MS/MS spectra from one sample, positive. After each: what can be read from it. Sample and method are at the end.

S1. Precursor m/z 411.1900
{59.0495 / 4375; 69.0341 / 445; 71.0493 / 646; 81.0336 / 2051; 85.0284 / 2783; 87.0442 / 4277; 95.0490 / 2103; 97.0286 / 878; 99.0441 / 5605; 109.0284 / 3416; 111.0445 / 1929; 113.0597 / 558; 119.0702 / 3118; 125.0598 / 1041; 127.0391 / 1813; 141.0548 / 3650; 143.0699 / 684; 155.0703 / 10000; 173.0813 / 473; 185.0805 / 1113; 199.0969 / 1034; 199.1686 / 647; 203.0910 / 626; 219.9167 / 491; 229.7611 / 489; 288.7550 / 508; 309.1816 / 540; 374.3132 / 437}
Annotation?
Low-mass fragments fit 155.0703 C8H11O3+, 141.0548 C7H9O3+, 127.0391 C6H7O3+, 125.0598 C7H9O2+, 119.0702 C5H11O3+, 113.0597 C6H9O2+, 111.0445 C6H7O2+, 109.0284 C6H5O2+, 99.0441 C5H7O2+, 97.0286 C5H5O2+, 95.0490 C6H7O+, 87.0442 C4H7O2+, 85.0284 C4H5O2+, 81.0336 C5H5O+, 71.0493 C4H7O+, 59.0495 C3H7O+. Candidate ion formulas, none certain: C23H27N2O5+, score 0.13. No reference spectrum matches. Retention time: 344 s.

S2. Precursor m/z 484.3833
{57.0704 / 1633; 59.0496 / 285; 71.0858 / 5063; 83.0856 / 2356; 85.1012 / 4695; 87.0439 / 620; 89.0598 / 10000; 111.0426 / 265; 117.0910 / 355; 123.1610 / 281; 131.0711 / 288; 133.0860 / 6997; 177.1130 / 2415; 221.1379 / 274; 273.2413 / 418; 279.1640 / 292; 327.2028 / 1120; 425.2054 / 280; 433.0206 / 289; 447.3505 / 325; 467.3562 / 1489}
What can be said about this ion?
[M+NH4]+ of C24H50O8; a weak lead is CCCCCCCCCCOCCOCCOCCOCCOCCOCCOCCO or something close to it. Class: Organooxygen compounds. Confidence 0.66. Retention time: 349 s.
Ranked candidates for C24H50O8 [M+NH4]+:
- CCCCCCCCCCOCCOCCOCCOCCOCCOCCOCCO, p=0.66
- none of these, p=0.34
Fragment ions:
- 57.0704: C4H9+
- 71.0858: C5H11+
- 83.0856: C6H11+
- 85.1012: C6H13+
- 87.0439: C4H7O2+
- 89.0598: C4H9O2+
- 133.0860: C6H13O3+
- 177.1130: C8H17O4+
- 327.2028: C14H31O8+
- 467.3562: C24H51O8+

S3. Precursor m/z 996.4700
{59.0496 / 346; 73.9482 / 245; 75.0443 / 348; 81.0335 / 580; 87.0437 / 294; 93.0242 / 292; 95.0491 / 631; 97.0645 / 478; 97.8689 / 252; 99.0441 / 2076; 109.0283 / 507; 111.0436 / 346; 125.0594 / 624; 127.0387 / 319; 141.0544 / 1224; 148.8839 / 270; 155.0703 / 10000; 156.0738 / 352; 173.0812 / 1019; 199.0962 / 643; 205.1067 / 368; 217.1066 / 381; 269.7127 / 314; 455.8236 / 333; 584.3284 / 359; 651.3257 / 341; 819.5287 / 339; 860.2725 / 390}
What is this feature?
Low-mass fragments fit 155.0703 C8H11O3+, 109.0283 C6H5O2+, 99.0441 C5H7O2+, 95.0491 C6H7O+, 81.0335 C5H5O+. No formula scored well. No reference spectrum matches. Retention time: 352 s.

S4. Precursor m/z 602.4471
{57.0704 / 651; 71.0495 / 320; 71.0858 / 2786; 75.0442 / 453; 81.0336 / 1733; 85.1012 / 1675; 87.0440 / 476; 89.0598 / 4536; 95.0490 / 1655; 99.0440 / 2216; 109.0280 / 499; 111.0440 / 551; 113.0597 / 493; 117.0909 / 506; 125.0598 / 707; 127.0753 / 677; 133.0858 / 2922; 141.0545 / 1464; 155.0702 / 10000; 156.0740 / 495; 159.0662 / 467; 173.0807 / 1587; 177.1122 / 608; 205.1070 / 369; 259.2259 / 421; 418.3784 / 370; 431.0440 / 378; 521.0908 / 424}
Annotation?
Low-mass fragments fit 155.0702 C8H11O3+, 141.0545 C7H9O3+, 133.0858 C6H13O3+, 127.0753 C7H11O2+, 125.0598 C7H9O2+, 117.0909 C6H13O2+, 111.0440 C6H7O2+, 99.0440 C5H7O2+, 95.0490 C6H7O+, 89.0598 C4H9O2+, 85.1012 C6H13+, 81.0336 C5H5O+, 71.0858 C5H11+, 57.0704 C4H9+. No formula scored well. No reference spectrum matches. Retention time: 345 s.

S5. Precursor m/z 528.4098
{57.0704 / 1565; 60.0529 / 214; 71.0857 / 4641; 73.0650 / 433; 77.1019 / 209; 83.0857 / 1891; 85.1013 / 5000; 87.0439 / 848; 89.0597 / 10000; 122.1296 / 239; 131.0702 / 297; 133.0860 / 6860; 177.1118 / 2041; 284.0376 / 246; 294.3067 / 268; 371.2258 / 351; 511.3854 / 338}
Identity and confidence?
Likely CCCCCCCCCCOCCOCCOCCOCCOCCOCCOCCOCCO or a close isomer (C26H54O9, [M+NH4]+). Class: Organooxygen compounds. Confidence 0.71. Retention time: 350 s.
Ranked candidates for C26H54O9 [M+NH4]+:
- CCCCCCCCCCOCCOCCOCCOCCOCCOCCOCCOCCO, p=0.71
- none of these, p=0.29
Fragment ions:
- 57.0704: C4H9+
- 71.0857: C5H11+
- 73.0650: C4H9O+
- 83.0857: C6H11+
- 85.1013: C6H13+
- 87.0439: C4H7O2+
- 89.0597: C4H9O2+
- 133.0860: C6H13O3+
- 177.1118: C8H17O4+

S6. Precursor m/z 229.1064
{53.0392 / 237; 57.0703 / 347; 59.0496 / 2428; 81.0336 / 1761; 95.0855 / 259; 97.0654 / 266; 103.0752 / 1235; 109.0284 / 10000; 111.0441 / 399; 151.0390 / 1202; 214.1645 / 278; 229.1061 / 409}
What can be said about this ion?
Likely 5-[2-(2-methoxyethoxy)ethoxymethyl]furan-2-carbaldehyde, COCCOCCOCc1ccc(C=O)o1 (C11H16O5, [M+H]+). Confidence 0.75. Retention time: 344 s.
Ranked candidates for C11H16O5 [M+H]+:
- 5-[2-(2-methoxyethoxy)ethoxymethyl]furan-2-carbaldehyde, COCCOCCOCc1ccc(C=O)o1, p=0.75
- none of these, p=0.25
Fragment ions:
- 59.0496: C3H7O+
- 81.0336: C5H5O+
- 103.0752: C5H11O2+
- 109.0284: C6H5O2+
- 151.0390: C8H7O3+
- 229.1061: precursor

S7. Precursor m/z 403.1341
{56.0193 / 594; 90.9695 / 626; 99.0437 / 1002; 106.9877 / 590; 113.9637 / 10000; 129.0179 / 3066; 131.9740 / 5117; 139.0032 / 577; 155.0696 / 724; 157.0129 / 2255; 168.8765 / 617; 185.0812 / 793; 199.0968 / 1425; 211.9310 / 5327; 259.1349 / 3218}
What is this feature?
Reads as iron adduct ion (FeC16H31N2O4S+). This scan alone may not settle the call. Confidence 0.81. Retention time: 347 s.

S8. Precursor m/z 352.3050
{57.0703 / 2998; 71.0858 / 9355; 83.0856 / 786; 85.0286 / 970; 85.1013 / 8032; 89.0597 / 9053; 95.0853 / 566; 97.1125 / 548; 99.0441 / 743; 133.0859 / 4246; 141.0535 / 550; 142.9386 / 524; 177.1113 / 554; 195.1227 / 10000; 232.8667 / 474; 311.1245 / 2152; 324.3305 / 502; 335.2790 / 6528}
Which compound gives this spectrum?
[M+NH4]+ of C18H38O5; a weak lead is 2-[2-[2-(2-decoxyethoxy)ethoxy]ethoxy]ethanol, CCCCCCCCCCOCCOCCOCCOCCO or something close to it. Class: Organooxygen compounds. Confidence 0.56. Retention time: 346 s.
Ranked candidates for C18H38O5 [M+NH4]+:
- 2-[2-[2-(2-decoxyethoxy)ethoxy]ethoxy]ethanol, CCCCCCCCCCOCCOCCOCCOCCO, p=0.56
- 2-[2-[2-[2-(8-methylnonoxy)ethoxy]ethoxy]ethoxy]ethanol, CC(C)CCCCCCCOCCOCCOCCOCCO, p=0.08
- none of these, p=0.36
Fragment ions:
- 57.0703: C4H9+
- 71.0858: C5H11+
- 83.0856: C6H11+
- 85.0286: C4H5O2+
- 85.1013: C6H13+
- 95.0853: C7H11+
- 99.0441: C5H7O2+
- 195.1227: C8H19O5+
- 335.2790: C18H39O5+

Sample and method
Organism: Homo sapiens
Acquired on: Q Exactive
Preparation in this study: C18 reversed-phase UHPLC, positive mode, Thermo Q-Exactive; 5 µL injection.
Sample: time: 12:00; method: C18 reversed-phase, positive mode, Q Exactive
Title: SEED - - part 1 Jan 2018
Keywords: SEED, Human
Accession: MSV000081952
